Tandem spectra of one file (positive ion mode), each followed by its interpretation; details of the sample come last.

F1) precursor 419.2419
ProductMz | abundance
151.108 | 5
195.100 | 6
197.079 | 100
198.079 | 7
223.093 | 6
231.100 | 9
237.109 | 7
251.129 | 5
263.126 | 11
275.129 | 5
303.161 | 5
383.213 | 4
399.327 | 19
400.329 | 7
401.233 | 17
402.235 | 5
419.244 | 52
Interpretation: Composition C24H35O6+; not identified further. This scan alone may not settle the call. (p = 0.91). Eluted at 8.0 min.
Peaks:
- 195.100 = C11H15O3+
- 197.079 = C10H13O4+
- 231.100 = C14H15O3+
- 263.126 = C15H19O4+
- 401.233 = C24H33O5+ (loss of H2O)
- 419.244 = C24H35O6+ precursor

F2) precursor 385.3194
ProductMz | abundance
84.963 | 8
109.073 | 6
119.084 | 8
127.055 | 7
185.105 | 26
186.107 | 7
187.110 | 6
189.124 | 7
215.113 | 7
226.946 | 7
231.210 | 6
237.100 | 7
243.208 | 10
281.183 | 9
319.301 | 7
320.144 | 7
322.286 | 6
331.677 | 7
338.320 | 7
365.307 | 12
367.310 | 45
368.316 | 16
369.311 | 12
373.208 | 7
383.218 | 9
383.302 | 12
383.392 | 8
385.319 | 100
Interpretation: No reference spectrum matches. Tentative formulas, best first: C25H41N2O+, score 0.86. If right, neutral C25H40N2O, [M+H]+. Assuming C25H41N2O+: peaks explained: 367.310 C25H39N2+, 231.210 C17H27+, 185.105 C12H13N2+, 127.055 C10H7+, 119.084 C9H11+. Mass differences fit H2O to 367.310. Eluted at 7.8 min.

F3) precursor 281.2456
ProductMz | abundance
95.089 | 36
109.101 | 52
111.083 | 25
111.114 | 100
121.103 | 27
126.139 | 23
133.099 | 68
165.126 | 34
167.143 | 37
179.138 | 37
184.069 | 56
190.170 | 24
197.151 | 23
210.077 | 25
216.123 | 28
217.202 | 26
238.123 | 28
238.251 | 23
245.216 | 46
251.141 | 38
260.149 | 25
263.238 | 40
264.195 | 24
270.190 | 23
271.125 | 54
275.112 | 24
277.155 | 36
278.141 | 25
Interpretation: Best ion formula, uncertain: C18H33O2+. Some main peaks are unassigned, so the spectrum may be mixed. Eluted at 7.8 min.

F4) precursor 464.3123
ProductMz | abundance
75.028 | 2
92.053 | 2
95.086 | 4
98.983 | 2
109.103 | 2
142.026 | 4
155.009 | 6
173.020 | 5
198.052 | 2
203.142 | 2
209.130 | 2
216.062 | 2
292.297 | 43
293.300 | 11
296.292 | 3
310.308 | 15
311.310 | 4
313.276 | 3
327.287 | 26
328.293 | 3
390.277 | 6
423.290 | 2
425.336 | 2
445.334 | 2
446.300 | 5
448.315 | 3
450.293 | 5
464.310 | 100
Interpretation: Tentatively the lipid LPE O-18:2 (C23H46NO6P, [M+H]+). (p = 0.55). Eluted at 7.9 min.
Peaks:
- 95.086 = C7H11+
- 98.983 = H4O4P+
- 142.026 = C2H9NO4P+
- 155.009 = C3H8O5P+
- 173.020 = C3H10O6P+
- 198.052 = C5H13NO5P+
- 203.142 = C14H19O+
- 209.130 = C9H22O3P+
- 216.062 = C5H15NO6P+
- 292.297 = C20H38N+
- 296.292 = C19H38NO+
- 310.308 = C20H40NO+
- 327.287 = C20H39O3+
- 390.277 = C20H41NO4P+ (loss of C3H6O2)
- 446.300 = C23H45NO5P+ (loss of H2O)
- 450.293 = C22H45NO6P+ (loss of CH2)
- 464.310 = C23H47NO6P+ precursor

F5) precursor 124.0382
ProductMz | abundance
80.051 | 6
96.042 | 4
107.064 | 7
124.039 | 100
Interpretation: Best ion formula, uncertain: C6H6NO2+. This scan alone may not settle the call. Eluted at 7.8 min.

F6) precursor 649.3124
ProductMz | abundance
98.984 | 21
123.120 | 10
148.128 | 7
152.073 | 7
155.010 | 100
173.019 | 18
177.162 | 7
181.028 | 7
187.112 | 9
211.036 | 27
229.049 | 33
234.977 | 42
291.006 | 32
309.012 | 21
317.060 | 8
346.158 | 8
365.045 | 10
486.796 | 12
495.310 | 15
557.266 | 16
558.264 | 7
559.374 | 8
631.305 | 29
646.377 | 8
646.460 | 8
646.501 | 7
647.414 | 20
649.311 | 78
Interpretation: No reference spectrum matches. Tentative formulas, best first: C27H54O15P+, score 0.35. Mass differences fit H2O to 631.305. Eluted at 8.0 min.

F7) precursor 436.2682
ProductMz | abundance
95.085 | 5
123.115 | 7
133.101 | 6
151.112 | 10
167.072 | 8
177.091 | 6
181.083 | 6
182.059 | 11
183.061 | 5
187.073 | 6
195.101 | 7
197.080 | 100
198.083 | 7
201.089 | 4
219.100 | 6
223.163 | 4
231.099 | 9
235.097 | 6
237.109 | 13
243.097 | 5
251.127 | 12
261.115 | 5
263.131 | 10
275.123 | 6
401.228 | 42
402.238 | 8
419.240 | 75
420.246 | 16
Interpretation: Ion C24H38NO6+, likely [M+NH4]+ of C24H34O6; structure open. (p = 0.75). Eluted at 8.0 min.
Peaks:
- 95.085 = C7H11+
- 123.115 = C9H15+
- 133.101 = C10H13+
- 151.112 = C10H15O+
- 177.091 = C11H13O2+
- 182.059 = C12H8NO+
- 195.101 = C11H15O3+
- 197.080 = C10H13O4+
- 201.089 = C13H13O2+
- 219.100 = C13H15O3+
- 231.099 = C14H15O3+
- 235.097 = C13H15O4+
- 251.127 = C14H19O4+
- 401.228 = C24H33O5+ (loss of H2O + NH3)
- 419.240 = C24H35O6+ (loss of NH3)

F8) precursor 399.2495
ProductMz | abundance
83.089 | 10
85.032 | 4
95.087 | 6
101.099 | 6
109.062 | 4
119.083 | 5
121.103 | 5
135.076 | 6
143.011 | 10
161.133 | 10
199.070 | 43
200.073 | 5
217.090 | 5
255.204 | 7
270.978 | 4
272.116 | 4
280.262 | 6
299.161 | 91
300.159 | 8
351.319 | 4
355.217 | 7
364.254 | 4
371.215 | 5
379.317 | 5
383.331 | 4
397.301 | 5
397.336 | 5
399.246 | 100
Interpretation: Tentatively Tri(butoxyethyl)phosphate, CCCCOCCOP(=O)(OCCOCCCC)OCCOCCCC (C18H39O7P, [M+H]+). (p = 0.57). Eluted at 7.8 min.
Peaks:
- 161.133 = C12H17+
- 299.161 = C12H28O6P+
- 371.215 = C16H36O7P+ (loss of C2H4)
- 399.246 = C18H40O7P+ precursor
Candidates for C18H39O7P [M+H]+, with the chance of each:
- Tri(butoxyethyl)phosphate, CCCCOCCOP(=O)(OCCOCCCC)OCCOCCCC, p=79%
- tris[1-(2-methylpropoxy)ethyl] phosphate, CC(C)COC(C)OP(=O)(OC(C)OCC(C)C)OC(C)OCC(C)C, p=4%
- none of these, p=17%

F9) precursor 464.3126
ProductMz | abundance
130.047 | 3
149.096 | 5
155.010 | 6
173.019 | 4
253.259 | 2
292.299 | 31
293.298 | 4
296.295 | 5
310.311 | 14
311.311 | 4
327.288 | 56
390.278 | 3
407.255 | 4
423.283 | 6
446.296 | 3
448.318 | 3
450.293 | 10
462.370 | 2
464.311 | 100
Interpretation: Tentatively the lipid LPE O-18:2 (C23H46NO6P, [M+H]+). (p = 0.53). Eluted at 7.9 min.
Peaks:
- 149.096 = C10H13O+
- 155.010 = C3H8O5P+
- 173.019 = C3H10O6P+
- 292.299 = C20H38N+
- 296.295 = C19H38NO+
- 310.311 = C20H40NO+
- 327.288 = C20H39O3+
- 390.278 = C20H41NO4P+ (loss of C3H6O2)
- 407.255 = C20H40O6P+ (loss of C3H7N)
- 423.283 = C21H44O6P+ (loss of C2H3N)
- 450.293 = C22H45NO6P+ (loss of CH2)
- 464.311 = C23H47NO6P+ precursor

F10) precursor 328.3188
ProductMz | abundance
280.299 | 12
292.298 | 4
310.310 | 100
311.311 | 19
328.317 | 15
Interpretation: Ion C20H42NO2+, likely [M+H]+ of C20H41NO2; structure open. (p = 0.87). Eluted at 7.9 min.
Peaks:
- 280.299 = C19H38N+ (loss of CH4O2)
- 292.298 = C20H38N+ (loss of 2 H2O)
- 310.310 = C20H40NO+ (loss of H2O)
- 328.317 = C20H42NO2+ precursor

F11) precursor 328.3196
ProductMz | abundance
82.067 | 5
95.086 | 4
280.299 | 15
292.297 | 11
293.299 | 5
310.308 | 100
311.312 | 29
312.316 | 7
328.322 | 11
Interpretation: Ion C20H42NO2+, likely [M+H]+ of C20H41NO2; structure open. (p = 0.83). Eluted at 7.8 min.
Peaks:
- 95.086 = C7H11+
- 280.299 = C19H38N+ (loss of CH4O2)
- 292.297 = C20H38N+ (loss of 2 H2O)
- 310.308 = C20H40NO+ (loss of H2O)
- 328.322 = C20H42NO2+ precursor
Candidates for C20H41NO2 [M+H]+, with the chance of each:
- N,N-Dimethylsphingosine, CCCCCCCCCCCCCC=CC(O)C(CO)N(C)C, p=10%
- 2-(methylamino)nonadec-4-ene-1,3-diol, CCCCCCCCCCCCCCC=CC(O)C(CO)NC, p=4%
- none of these, p=86%

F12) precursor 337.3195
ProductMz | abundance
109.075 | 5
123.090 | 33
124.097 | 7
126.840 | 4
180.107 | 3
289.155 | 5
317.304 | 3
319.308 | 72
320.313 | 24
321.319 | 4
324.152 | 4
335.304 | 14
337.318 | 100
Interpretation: Ion C21H41N2O+, likely [M+H]+ of C21H40N2O; structure open. (p = 0.81). Eluted at 7.9 min.
Peaks:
- 109.075 = C6H9N2+
- 123.090 = C7H11N2+
- 319.308 = C21H39N2+ (loss of H2O)
- 337.318 = C21H41N2O+ precursor

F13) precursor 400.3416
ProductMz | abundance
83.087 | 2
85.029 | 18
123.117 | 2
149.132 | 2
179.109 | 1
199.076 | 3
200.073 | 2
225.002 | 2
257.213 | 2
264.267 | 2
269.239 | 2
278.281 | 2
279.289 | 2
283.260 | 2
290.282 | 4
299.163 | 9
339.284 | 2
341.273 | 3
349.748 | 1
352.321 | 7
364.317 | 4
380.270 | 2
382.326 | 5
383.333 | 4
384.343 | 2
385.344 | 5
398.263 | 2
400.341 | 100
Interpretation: Best ion formula, uncertain: C23H46NO4+. (p = 0.87). Eluted at 7.9 min.
Peaks:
- 85.029 = C4H5O2+
- 123.117 = C9H15+
- 149.132 = C11H17+
- 264.267 = C18H34N+
- 278.281 = C19H36N+
- 283.260 = C18H35O2+
- 290.282 = C20H36N+
- 352.321 = C22H42NO2+ (loss of CH4O2)
- 364.317 = C23H42NO2+ (loss of 2 H2O)
- 400.341 = C23H46NO4+ precursor

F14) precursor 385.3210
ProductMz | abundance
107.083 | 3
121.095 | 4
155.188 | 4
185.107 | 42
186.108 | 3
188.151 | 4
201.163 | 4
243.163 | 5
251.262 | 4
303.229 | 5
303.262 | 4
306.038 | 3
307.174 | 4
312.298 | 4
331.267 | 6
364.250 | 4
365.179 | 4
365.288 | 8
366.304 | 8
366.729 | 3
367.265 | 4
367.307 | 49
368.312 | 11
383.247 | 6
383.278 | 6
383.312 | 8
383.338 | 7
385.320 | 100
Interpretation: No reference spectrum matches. Tentative formulas, best first: C25H41N2O+, score 0.71. If right, neutral C25H40N2O, [M+H]+. Assuming C25H41N2O+: peaks explained: 367.307 C25H39N2+, 201.163 C15H21+, 185.107 C12H13N2+. Eluted at 7.9 min.

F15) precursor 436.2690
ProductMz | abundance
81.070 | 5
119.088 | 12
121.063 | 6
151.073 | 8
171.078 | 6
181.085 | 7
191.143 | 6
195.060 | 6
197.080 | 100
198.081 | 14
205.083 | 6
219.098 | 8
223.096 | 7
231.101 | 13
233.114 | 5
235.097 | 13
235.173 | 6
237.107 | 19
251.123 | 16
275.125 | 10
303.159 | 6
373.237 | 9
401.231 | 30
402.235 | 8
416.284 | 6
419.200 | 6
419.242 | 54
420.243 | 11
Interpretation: Best ion formula, uncertain: C24H38NO6+. (p = 0.78). Eluted at 8.0 min.
Peaks:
- 81.070 = C6H9+
- 181.085 = C10H13O3+
- 191.143 = C13H19O+
- 197.080 = C10H13O4+
- 223.096 = C12H15O4+
- 231.101 = C14H15O3+
- 235.097 = C13H15O4+
- 275.125 = C16H19O4+
- 303.159 = C18H23O4+
- 373.237 = C23H33O4+ (loss of CH5NO2)
- 401.231 = C24H33O5+ (loss of H2O + NH3)
- 419.242 = C24H35O6+ (loss of NH3)

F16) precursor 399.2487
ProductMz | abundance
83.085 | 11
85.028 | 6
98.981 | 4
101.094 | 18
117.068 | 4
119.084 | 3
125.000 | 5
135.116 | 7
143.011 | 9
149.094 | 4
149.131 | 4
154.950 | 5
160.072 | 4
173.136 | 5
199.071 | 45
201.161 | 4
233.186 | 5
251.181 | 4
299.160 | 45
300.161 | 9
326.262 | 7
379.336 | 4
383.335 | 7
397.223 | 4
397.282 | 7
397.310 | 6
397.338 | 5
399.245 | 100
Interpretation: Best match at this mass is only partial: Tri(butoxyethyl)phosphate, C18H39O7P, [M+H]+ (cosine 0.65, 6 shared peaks). Tentative formulas, best first: C18H40O7P+, score 0.29. Fragments with one fitting formula: 135.116 C10H15+, 85.028 C4H5O2+, 83.085 C6H11+. Eluted at 7.9 min.

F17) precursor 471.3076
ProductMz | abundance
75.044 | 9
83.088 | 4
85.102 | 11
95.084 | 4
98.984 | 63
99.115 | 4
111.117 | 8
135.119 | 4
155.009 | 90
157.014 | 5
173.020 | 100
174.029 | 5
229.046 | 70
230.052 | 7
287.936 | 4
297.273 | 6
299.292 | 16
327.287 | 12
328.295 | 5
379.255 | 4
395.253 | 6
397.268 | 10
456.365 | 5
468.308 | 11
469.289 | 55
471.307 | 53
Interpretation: Tentatively the lipid LPG O-16:0 (C22H47O8P, [M+H]+). (p = 0.62). Eluted at 8.0 min.
Peaks:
- 75.044 = C3H7O2+
- 85.102 = C6H13+
- 95.084 = C7H11+
- 98.984 = H4O4P+
- 111.117 = C8H15+
- 155.009 = C3H8O5P+
- 173.020 = C3H10O6P+
- 229.046 = C6H14O7P+
- 299.292 = C19H39O2+
- 327.287 = C20H39O3+
- 395.253 = C19H40O6P+ (loss of C3H8O2)
- 397.268 = C19H42O6P+ (loss of C3H6O2)
- 471.307 = C22H48O8P+ precursor

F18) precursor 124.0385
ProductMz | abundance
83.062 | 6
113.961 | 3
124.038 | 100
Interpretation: Best ion formula, uncertain: C6H6NO2+. Eluted at 7.9 min.

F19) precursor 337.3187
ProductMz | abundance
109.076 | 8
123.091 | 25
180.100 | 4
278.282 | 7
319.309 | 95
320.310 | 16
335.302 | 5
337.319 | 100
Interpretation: Ion C21H41N2O+, likely [M+H]+ of C21H40N2O; structure open. This scan alone may not settle the call. (p = 0.75). Eluted at 7.9 min.
Peaks:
- 109.076 = C6H9N2+
- 123.091 = C7H11N2+
- 278.282 = C19H36N+ (loss of C2H5NO)
- 319.309 = C21H39N2+ (loss of H2O)
- 337.319 = C21H41N2O+ precursor

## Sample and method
Organism or sample type: Mus musculus
Acquired on: maXis
Preparation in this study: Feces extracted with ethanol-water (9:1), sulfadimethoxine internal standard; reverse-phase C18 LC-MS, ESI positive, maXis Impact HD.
Antibiotics: none
Strain: FVB
Time: 5 months
Health: FVB, NASH driven HCC
Treatment: high-fat diet
Extract: ethanol-water (9:1)
Material: feces
Method: reverse phase C18, ESI positive, maXis Impact HD
Project: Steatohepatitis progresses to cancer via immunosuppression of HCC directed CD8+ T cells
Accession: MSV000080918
